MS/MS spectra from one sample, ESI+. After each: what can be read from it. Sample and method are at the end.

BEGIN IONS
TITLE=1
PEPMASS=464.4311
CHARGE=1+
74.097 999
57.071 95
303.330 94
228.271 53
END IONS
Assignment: Ion formula C26H58NO5+; adduct and structure open. A better scan would help confirm this. Estimated probability 0.94. tR 729 s.
Assigned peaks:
  57.071: C4H9+

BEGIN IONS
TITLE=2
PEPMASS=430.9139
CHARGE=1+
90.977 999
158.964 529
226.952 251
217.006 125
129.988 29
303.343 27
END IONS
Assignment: Reads as salt cluster ion (C6H6O12Na7+). Estimated probability 0.84. tR 733 s.

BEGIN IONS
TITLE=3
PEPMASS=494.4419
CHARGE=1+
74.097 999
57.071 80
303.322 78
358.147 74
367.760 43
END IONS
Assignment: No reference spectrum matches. No confident formula. Fragments with one fitting formula: 74.097 C4H12N+, 57.071 C4H9+. tR 732 s.

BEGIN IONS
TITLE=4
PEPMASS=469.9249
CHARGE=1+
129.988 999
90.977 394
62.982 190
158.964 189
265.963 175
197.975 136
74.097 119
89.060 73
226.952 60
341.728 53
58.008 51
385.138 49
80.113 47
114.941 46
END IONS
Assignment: Reads as inorganic or metal-containing ion. Estimated probability 0.80. tR 732 s.

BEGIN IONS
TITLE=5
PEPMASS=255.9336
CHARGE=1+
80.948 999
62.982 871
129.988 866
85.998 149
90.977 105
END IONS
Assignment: Reads as inorganic or metal-containing ion. Estimated probability 0.80. tR 734 s.

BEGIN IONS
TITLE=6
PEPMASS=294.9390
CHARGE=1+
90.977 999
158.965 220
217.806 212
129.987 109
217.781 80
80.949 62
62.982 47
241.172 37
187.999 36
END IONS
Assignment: Reads as inorganic or metal-containing ion. Estimated probability 0.80. tR 729 s.

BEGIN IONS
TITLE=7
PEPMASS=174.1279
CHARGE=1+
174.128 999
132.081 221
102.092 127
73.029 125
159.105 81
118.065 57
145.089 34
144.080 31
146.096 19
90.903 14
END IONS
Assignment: Likely 2,2,4-Trimethyl-1,2-dihydroquinoline, CC1=CC(C)(C)Nc2ccccc21 (C12H15N, [M+H]+). Estimated probability 0.76. tR 733 s.
Assigned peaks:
  118.065: C8H8N+ loss of C4H8
  132.081: C9H10N+ loss of C3H6
  144.080: C10H10N+ loss of C2H6
  145.089: C10H11N+•
  159.105: C11H13N+•
  174.128: C12H16N+ (precursor)
Candidates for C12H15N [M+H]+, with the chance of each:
  2,2,4-Trimethyl-1,2-dihydroquinoline, CC1=CC(C)(C)Nc2ccccc21: 0.76
  other: 0.24

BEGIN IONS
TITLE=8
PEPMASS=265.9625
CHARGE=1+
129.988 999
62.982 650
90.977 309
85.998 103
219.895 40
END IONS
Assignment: Reads as inorganic or metal-containing ion. Estimated probability 0.80. tR 734 s.

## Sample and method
Source given for the study: environmental samples
Instrument: Q Exactive
Setting: CTD cast seawater
Method: LC-MS/MS positive mode, Q Exactive
Material: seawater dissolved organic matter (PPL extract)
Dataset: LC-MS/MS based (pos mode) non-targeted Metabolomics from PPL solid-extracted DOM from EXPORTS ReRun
Keywords: dom, EXPORTS, Marine Metabolomics
MassIVE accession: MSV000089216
